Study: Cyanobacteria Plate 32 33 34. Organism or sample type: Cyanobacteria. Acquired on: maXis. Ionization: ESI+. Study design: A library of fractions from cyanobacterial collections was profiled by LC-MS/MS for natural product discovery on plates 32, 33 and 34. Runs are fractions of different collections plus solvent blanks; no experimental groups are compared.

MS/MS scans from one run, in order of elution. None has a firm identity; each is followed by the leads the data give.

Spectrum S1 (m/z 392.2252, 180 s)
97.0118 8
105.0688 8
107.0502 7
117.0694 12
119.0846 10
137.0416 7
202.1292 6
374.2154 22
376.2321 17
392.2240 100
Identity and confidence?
Losses from the precursor: H2O to 374.2154. Fragments with one fitting formula: 117.0694 C9H9+.

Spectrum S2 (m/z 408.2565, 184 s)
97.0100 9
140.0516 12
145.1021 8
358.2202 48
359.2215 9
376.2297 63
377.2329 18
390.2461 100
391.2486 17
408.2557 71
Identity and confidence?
Candidate ion formulas, none certain: C23H38NO3S+ (score 0.74, explains 67%). Assuming C23H38NO3S+: fragments: 390.2461 C23H36NO2S+, 376.2297 C22H34NO2S+, 358.2202 C22H32NOS+, 145.1021 C11H13+, 97.0100 C5H5S+. Losses from the precursor: H2O to 390.2461, CH4O to 376.2297.

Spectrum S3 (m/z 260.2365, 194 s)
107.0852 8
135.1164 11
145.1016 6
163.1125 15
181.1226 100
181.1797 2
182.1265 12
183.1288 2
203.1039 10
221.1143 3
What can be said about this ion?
Fragments with one fitting formula: 145.1016 C11H13+, 135.1164 C10H15+, 107.0852 C8H11+.

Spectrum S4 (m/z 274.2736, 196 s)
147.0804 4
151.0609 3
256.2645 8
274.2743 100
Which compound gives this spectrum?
Likely formula C16H35NO2 ([M+H]+, ion C16H36NO2+). (p = 0.73).
Assigned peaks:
256.2645 C16H34NO+
274.2743 C16H36NO2+ precursor

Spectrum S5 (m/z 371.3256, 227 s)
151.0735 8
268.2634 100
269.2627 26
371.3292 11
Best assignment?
Tentative composition C21H43N2O3+. This scan alone may not settle the call. (p = 0.86).
Assigned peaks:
268.2634 C17H34NO+
371.3292 C21H43N2O3+ precursor

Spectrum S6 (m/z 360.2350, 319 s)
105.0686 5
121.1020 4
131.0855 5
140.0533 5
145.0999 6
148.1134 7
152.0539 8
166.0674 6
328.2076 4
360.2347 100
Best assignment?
Tentative composition C22H34NOS+.

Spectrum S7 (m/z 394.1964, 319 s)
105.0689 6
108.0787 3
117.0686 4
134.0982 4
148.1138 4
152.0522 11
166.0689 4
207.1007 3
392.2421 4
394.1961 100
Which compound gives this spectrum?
Unknown.

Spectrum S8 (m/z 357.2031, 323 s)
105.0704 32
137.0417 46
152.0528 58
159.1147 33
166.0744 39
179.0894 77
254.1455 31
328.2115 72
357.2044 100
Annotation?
Ion formula C20H30NaO4+; adduct and structure open. This scan alone may not settle the call. Some main peaks are unassigned, so the spectrum may be mixed.

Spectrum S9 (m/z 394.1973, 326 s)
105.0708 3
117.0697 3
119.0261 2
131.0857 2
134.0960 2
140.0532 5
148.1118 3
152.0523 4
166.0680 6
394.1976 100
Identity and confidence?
Fragments with one fitting formula: 148.1118 C10H14N+, 134.0960 C9H12N+, 131.0857 C10H11+, 117.0697 C9H9+, 105.0708 C8H9+.

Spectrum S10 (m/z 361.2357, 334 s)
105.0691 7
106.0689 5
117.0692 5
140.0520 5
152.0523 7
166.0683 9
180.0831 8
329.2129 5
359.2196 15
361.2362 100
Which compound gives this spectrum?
Ion formula C20H34NaO4+; adduct and structure open. This scan alone may not settle the call.

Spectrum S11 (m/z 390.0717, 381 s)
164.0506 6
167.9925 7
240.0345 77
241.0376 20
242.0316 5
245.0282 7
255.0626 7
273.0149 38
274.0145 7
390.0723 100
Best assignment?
Candidate ion formulas, none certain: C15H15F3N3O4S+ (score 0.70, explains 95%). If right, neutral C15H14F3N3O4S, [M+H]+. Assuming C15H15F3N3O4S+: peaks explained: 255.0626 C13H10F3O2+, 167.9925 C4H4F2NO2S+.

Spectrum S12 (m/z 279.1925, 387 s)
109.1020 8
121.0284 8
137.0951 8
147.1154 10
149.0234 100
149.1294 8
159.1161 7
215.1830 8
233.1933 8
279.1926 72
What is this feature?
Fragments with one fitting formula: 109.1020 C8H13+.

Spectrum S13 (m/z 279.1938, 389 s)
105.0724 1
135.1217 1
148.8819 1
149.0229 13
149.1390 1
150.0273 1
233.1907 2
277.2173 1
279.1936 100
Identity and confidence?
Candidate ion formulas, none certain: C17H27O3+ (score 0.44, explains 44%). Fragments with one fitting formula: 149.1390 C5H17N4O+.

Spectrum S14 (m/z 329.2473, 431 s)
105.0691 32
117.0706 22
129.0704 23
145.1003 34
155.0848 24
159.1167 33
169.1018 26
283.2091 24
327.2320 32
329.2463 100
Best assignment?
Tentative composition C22H33O2+. (p = 0.87).
Assigned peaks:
105.0691 C8H9+
117.0706 C9H9+
129.0704 C10H9+
145.1003 C11H13+
155.0848 C12H11+
159.1167 C12H15+
169.1018 C13H13+
329.2463 C22H33O2+ precursor

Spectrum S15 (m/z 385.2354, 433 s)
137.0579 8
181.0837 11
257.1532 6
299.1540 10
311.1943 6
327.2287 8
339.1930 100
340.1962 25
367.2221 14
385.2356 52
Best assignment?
Likely formula C22H34O4 ([M+Na]+, ion C22H34NaO4+). (p = 0.73).
Assigned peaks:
137.0579 C6H10NaO2+
181.0837 C8H14NaO3+
257.1532 C17H21O2+
327.2287 C20H32NaO2+
339.1930 C20H28NaO3+
367.2221 C22H32NaO3+
385.2356 C22H34NaO4+ precursor
